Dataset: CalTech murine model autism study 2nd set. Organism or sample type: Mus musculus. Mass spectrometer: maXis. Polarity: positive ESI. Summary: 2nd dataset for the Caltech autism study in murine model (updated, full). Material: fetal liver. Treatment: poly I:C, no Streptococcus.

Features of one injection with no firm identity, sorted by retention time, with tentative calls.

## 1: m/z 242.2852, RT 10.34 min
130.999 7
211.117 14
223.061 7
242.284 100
Tentative composition C16H36N+.

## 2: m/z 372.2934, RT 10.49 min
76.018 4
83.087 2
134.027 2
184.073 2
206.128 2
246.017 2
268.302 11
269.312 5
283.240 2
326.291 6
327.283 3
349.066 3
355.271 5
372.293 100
Tentative composition C21H42NO2S+. This scan alone may not settle the call.

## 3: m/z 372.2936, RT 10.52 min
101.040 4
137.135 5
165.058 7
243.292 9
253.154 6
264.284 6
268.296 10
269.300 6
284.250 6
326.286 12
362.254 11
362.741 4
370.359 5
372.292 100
Tentative composition C21H42NO2S+. This scan alone may not settle the call.
